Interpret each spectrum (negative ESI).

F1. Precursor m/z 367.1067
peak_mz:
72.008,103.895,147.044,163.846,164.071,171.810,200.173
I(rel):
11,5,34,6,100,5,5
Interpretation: Tentative composition C17H19O9-. This scan alone may not settle the call. Some main peaks are unassigned, so the spectrum may be mixed. RT 2.3 min. Energy setting: 57.

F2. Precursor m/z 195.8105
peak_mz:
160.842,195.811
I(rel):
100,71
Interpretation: Likely inorganic or metal-containing ion. This scan alone may not settle the call. Estimated probability 0.78. RT 2.3 min. Energy setting: 57.

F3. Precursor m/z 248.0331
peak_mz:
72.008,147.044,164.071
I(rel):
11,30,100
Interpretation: Small ions: 72.008 C2H2NO2-. Formula candidates: C9H11ClNO5-, score 0.19. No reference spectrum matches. RT 2.3 min. Energy setting: 57.

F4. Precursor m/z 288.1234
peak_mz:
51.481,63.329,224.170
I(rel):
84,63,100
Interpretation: Composition C11H19ClN5O2-; not identified further. This ion alone may not settle the call. Some main peaks are unassigned, so the spectrum may be mixed. RT 2.2 min. Energy setting: 57.

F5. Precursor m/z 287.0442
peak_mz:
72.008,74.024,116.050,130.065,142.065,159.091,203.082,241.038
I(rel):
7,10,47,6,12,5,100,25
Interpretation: Neutral losses: CH2O2 to 241.038. Small ions: 130.065 C9H8N-, 74.024 C2H4NO2-, 72.008 C2H2NO2-. Formula candidates: C11H12ClN2O5-, score 0.24. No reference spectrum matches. RT 2.3 min. Energy setting: 57.

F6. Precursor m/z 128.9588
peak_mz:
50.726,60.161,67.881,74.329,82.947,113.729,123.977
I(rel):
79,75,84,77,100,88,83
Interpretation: Tentative composition C3HN2S2-. Some main peaks are unassigned, so the spectrum may be mixed. RT 2.3 min. Energy setting: 57.

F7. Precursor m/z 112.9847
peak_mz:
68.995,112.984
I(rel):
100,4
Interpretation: [M-H]- of C2HF3O2, probably Trifluoroacetic acid, O=C(O)C(F)(F)F. Likely class: Carboxylic acids and derivatives. This scan alone may not settle the call. Estimated probability 0.78. RT 2.3 min. Energy setting: 57.
Structure candidates for C2HF3O2 [M-H]-, most likely first: Trifluoroacetic acid, O=C(O)C(F)(F)F: 0.78 | none of these: 0.22
Peak assignments: m/z 68.995 CF3- (loss of CO2) | m/z 112.984 precursor

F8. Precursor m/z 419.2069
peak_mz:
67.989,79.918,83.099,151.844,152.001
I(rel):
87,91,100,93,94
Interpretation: Tentative composition C23H31O7-. Some main peaks are unassigned, so the spectrum may be mixed. RT 2.3 min. Energy setting: 57.

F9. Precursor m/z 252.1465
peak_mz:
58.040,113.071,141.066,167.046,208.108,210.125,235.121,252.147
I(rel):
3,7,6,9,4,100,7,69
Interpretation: [M-H]- of C11H19N5O2; a weak lead is Verpacamide A, NC(N)=NCCCC1NC(=O)C2CCCN2C1=O or something close to it. Estimated probability 0.62. RT 2.3 min. Energy setting: 57.
Structure candidates for C11H19N5O2 [M-H]-, most likely first: Verpacamide A, NC(N)=NCCCC1NC(=O)C2CCCN2C1=O: 0.62 | none of these: 0.38
Peak assignments: m/z 113.071 C5H9N2O- (loss of C6H9N3O) | m/z 141.066 C6H9N2O2- (loss of C5H9N3) | m/z 210.125 C10H16N3O2- (loss of CH2N2) | m/z 252.147 precursor

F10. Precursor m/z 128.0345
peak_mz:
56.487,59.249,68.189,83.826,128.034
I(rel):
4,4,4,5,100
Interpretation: Tentative composition C5H6NO3-. This scan alone may not settle the call. RT 2.3 min. Energy setting: 57.

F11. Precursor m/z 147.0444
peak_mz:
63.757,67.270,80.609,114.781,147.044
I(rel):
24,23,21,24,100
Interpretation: Composition C9H7O2-; not identified further. May be an in-source fragment. RT 2.3 min. Energy setting: 57.

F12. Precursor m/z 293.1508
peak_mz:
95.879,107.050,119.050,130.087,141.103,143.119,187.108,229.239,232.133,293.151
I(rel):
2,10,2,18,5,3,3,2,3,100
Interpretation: [M-H]- of C15H22N2O4; a weak lead is H-Tyr-Leu-OH, CC(C)CC(NC(=O)C(N)Cc1ccc(O)cc1)C(=O)O or something close to it. Likely class: Carboxylic acids and derivatives. Estimated probability 0.54. RT 2.2 min. Energy setting: 57.
Structure candidates for C15H22N2O4 [M-H]-, most likely first: H-Tyr-Leu-OH, CC(C)CC(NC(=O)C(N)Cc1ccc(O)cc1)C(=O)O: 0.54 | H-Tyr-Ile-OH, CCC(C)C(NC(=O)C(N)Cc1ccc(O)cc1)C(=O)O: 0.34 | none of these: 0.12
Peak assignments: m/z 107.050 C7H7O- (loss of C8H14N2O3) | m/z 119.050 C8H7O- (loss of C7H14N2O3) | m/z 130.087 C6H12NO2- (loss of C9H9NO2) | m/z 141.103 C7H13N2O- (loss of C8H8O3) | m/z 143.119 C7H15N2O- (loss of C8H6O3) | m/z 187.108 C8H15N2O3- (loss of C7H6O) | m/z 232.133 C14H18NO2- (loss of CH3NO2) | m/z 293.151 precursor

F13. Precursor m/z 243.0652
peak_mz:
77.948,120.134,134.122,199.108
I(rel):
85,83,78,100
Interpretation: Composition C9H12ClN4O2-; not identified further. This ion alone may not settle the call. Some main peaks are unassigned, so the spectrum may be mixed. RT 2.2 min. Energy setting: 57.

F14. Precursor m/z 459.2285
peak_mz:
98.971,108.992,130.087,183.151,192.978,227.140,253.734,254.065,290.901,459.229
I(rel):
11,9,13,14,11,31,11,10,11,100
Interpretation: C20H35N4O6S-; most likely C20H36N4O6S as [M-H]-. No structure assigned. This scan alone may not settle the call. Estimated probability 0.85. RT 2.3 min. Energy setting: 57.
Peak assignments: m/z 130.087 C6H12NO2- | m/z 183.151 C10H19N2O- | m/z 227.140 C11H19N2O3- | m/z 254.065 C11H12NO6- | m/z 459.229 precursor

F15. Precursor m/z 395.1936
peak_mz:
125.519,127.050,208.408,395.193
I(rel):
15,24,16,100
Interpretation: Composition C18H27N4O6-; not identified further. This scan alone may not settle the call. RT 2.2 min. Energy setting: 57.

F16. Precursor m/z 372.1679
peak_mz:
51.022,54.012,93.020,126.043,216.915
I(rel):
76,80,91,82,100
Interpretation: Tentative composition C15H28ClN3NaO4-. This ion alone may not settle the call. Estimated probability 0.75. RT 2.3 min. Energy setting: 57.
Peak assignments: m/z 93.020 C2H6ClN2-

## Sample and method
Acquired on: Thermo Q Exactive HF hybrid Orbitrap
Run details: dose: 20 µM; material: bacterial growth medium; run type: medium control; medium: Brain Heart Infusion; chromatography: HILIC; ACQUITY UPLC BEH Amide (150 x 2.1mm,1.7um); sample source: bacterial growth media
Data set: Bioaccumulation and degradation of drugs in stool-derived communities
